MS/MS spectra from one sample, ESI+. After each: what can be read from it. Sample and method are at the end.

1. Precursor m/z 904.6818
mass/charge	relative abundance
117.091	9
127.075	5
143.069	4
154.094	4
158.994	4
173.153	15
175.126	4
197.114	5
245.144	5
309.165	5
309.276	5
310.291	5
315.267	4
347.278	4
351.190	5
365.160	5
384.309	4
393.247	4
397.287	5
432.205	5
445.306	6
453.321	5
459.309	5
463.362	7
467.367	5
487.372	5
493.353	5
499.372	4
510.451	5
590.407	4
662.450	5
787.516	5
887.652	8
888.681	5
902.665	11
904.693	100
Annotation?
Ion formula probably C46H98NO15+. This ion alone may not settle the call. tR 474 s.
Peak assignments: m/z 117.091 C6H13O2+ | m/z 127.075 C7H11O2+ | m/z 143.069 C7H11O3+ | m/z 173.153 C10H21O2+ | m/z 197.114 C11H17O3+ | m/z 309.276 C20H37O2+ | m/z 315.267 C22H35O+ | m/z 347.278 C19H39O5+ | m/z 351.190 C23H27O3+ | m/z 384.309 C22H42NO4+ | m/z 393.247 C19H37O8+ | m/z 397.287 C30H37+ | m/z 432.205 C16H34NO12+ | m/z 445.306 C31H41O2+ | m/z 453.321 C26H45O6+ | m/z 459.309 C28H43O5+ | m/z 463.362 C25H51O7+ | m/z 487.372 C31H51O4+ | m/z 493.353 C29H49O6+ | m/z 904.693 C46H98NO15+ precursor

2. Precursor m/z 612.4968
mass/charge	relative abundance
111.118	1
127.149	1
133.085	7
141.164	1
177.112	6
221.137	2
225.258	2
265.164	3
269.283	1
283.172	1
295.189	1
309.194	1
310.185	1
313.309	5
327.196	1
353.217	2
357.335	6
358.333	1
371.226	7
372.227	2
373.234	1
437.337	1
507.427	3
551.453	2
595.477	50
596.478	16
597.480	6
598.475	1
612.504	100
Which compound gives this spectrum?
[M+NH4]+ of C32H66O9; a weak lead is CCCCCCCCCCCCCCCCOCCOCCOCCOCCOCCOCCOCCOCCO or something close to it. tR 476 s.
Structure candidates for C32H66O9 [M+NH4]+, most likely first: CCCCCCCCCCCCCCCCOCCOCCOCCOCCOCCOCCOCCOCCO: 0.51 | none of these: 0.49
Peak assignments: m/z 265.164 C12H25O6+ | m/z 313.309 C20H41O2+ | m/z 371.226 C16H35O9+ | m/z 507.427 C28H59O7+ | m/z 595.477 C32H67O9+ (NH3 lost) | m/z 612.504 C32H70NO9+ precursor

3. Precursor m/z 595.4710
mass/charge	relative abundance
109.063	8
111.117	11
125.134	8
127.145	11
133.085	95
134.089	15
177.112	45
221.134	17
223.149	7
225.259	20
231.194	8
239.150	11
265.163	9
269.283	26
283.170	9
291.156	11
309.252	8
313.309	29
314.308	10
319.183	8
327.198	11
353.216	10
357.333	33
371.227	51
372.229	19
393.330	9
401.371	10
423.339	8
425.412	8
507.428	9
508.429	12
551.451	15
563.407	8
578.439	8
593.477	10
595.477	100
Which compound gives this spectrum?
Likely formula C32H66O9 ([M+H]+, ion C32H67O9+). This scan alone may not settle the call. tR 477 s.
Structure candidates for C32H66O9 [M+H]+, most likely first: CCCCCCCCCCCCCCCCOCCOCCOCCOCCOCCOCCOCCOCCO: 0.27 | none of these: 0.73
Peak assignments: m/z 109.063 C7H9O+ | m/z 111.117 C8H15+ | m/z 127.145 C9H19+ | m/z 221.134 C10H21O5+ | m/z 223.149 C17H19+ | m/z 231.194 C13H27O3+ | m/z 239.150 C10H23O6+ | m/z 265.163 C12H25O6+ | m/z 269.283 C18H37O+ | m/z 313.309 C20H41O2+ | m/z 327.198 C14H31O8+ | m/z 353.216 C16H33O8+ | m/z 357.333 C22H45O3+ | m/z 371.227 C16H35O9+ | m/z 507.428 C28H59O7+ (C4H8O2 lost) | m/z 551.451 C30H63O8+ (C2H4O lost) | m/z 595.477 C32H67O9+ precursor

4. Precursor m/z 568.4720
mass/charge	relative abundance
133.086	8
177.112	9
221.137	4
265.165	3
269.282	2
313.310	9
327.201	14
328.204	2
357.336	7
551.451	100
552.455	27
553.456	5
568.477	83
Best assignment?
[M+NH4]+ of C30H62O8; a weak lead is CCCCCCCCCCCCCCCCOCCOCCOCCOCCOCCOCCOCCO or something close to it. Likely class: Organooxygen compounds. tR 478 s.
Structure candidates for C30H62O8 [M+NH4]+, most likely first: CCCCCCCCCCCCCCCCOCCOCCOCCOCCOCCOCCOCCO: 0.52 | CCCCCCCCC(CCCCCC)COCCOCCOCCOCCOCCOCCOCCO: 0.04 | none of these: 0.44
Peak assignments: m/z 327.201 C14H31O8+ | m/z 551.451 C30H63O8+ (NH3 lost) | m/z 568.477 C30H66NO8+ precursor

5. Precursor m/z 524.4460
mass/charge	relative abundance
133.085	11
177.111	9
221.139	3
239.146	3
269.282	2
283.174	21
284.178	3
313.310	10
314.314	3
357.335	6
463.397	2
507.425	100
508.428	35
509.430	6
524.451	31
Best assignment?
Likely formula C28H58O7 ([M+NH4]+, ion C28H62NO7+). This scan alone may not settle the call. tR 479 s.
Structure candidates for C28H58O7 [M+NH4]+, most likely first: CCCCCCCCCCCCCCCCOCCOCCOCCOCCOCCOCCO: 0.38 | none of these: 0.62
Peak assignments: m/z 283.174 C12H27O7+ | m/z 507.425 C28H59O7+ (NH3 lost) | m/z 524.451 C28H62NO7+ precursor

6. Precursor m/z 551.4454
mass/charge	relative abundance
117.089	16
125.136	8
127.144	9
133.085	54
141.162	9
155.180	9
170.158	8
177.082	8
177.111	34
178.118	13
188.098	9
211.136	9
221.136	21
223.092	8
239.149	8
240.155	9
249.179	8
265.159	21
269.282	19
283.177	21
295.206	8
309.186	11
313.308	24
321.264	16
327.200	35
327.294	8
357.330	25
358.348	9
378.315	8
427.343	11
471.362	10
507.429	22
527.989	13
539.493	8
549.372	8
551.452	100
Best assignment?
Ion formula probably C30H63O8+. This scan alone may not settle the call. tR 480 s.
Structure candidates for C30H62O8 [M+H]+, most likely first: CCCCCCCCCCCCCCCCOCCOCCOCCOCCOCCOCCOCCO: 0.23 | CCCCCCCCC(CCCCCC)COCCOCCOCCOCCOCCOCCOCCO: 0.05 | CC(C)(C)OCCCCCCCCCCCCCCOCCOCCOCCOCCOCCOCCO: 0.03 | none of these: 0.69
Peak assignments: m/z 117.089 C6H13O2+ | m/z 141.162 C10H21+ | m/z 155.180 C11H23+ | m/z 239.149 C10H23O6+ | m/z 269.282 C18H37O+ | m/z 283.177 C12H27O7+ | m/z 309.186 C14H29O7+ | m/z 313.308 C20H41O2+ | m/z 321.264 C17H37O5+ | m/z 327.200 C14H31O8+ | m/z 357.330 C22H45O3+ | m/z 471.362 C27H51O6+ (C3H12O2 lost) | m/z 551.452 C30H63O8+ precursor

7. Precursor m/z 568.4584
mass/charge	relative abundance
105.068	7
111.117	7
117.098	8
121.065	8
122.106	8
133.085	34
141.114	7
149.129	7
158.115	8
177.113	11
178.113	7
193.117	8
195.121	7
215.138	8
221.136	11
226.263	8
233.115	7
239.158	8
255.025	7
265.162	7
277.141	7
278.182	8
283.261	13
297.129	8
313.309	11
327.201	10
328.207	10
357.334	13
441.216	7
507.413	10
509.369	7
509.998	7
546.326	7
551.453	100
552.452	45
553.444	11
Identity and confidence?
Ion formula probably C33H62NO6+. This spectrum alone may not be enough to confirm it. tR 481 s.
Peak assignments: m/z 105.068 C8H9+ | m/z 111.117 C8H15+ | m/z 121.065 C8H9O+ | m/z 158.115 C8H16NO2+ | m/z 195.121 C8H19O5+ | m/z 233.115 C14H17O3+ | m/z 265.162 C12H25O6+ | m/z 277.141 C16H21O4+ | m/z 283.261 C18H35O2+ | m/z 297.129 C15H21O6+ | m/z 313.309 C20H41O2+ | m/z 328.207 C17H30NO5+ | m/z 357.334 C22H45O3+

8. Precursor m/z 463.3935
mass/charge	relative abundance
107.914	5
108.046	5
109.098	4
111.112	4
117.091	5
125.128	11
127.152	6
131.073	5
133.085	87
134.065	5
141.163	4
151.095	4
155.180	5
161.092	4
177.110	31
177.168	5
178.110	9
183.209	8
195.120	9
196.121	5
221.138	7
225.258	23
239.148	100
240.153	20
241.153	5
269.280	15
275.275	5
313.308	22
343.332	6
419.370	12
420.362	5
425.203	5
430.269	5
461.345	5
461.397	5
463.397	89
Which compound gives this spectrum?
Ion formula probably C26H55O6+. This scan alone may not settle the call. tR 482 s.
Structure candidates for C26H54O6 [M+H]+, most likely first: 2-[2-[2-[2-(2-hexadecoxyethoxy)ethoxy]ethoxy]ethoxy]ethanol, CCCCCCCCCCCCCCCCOCCOCCOCCOCCOCCO: 0.28 | CCCCCCCCC(CCCCCC)COCCOCCOCCOCCOCCO: 0.04 | CCCCCCCCCCOCCOCCOCCOCCOCCOCCCCCC: 0.04 | CCCCCCCCCCCCCC(CC)OCCOCCOCCOCCOCCO: 0.03 | CCCCCCCCOCCOCCOCCOCCOCCOCCCCCCCC: 0.03 | none of these: 0.58
Peak assignments: m/z 117.091 C6H13O2+ | m/z 141.163 C10H21+ | m/z 151.095 C6H15O4+ | m/z 155.180 C11H23+ | m/z 183.209 C13H27+ | m/z 195.120 C8H19O5+ | m/z 225.258 C16H33+ | m/z 239.148 C10H23O6+ | m/z 269.280 C18H37O+ | m/z 313.308 C20H41O2+ | m/z 343.332 C25H43+ | m/z 419.370 C24H51O5+ (C2H4O lost) | m/z 463.397 C26H55O6+ precursor

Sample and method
Sample origin: Homo sapiens
Mass spectrometer: maXis
Preparation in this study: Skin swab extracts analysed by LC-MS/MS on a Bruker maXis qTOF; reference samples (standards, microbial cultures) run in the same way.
Material: skin swab
Data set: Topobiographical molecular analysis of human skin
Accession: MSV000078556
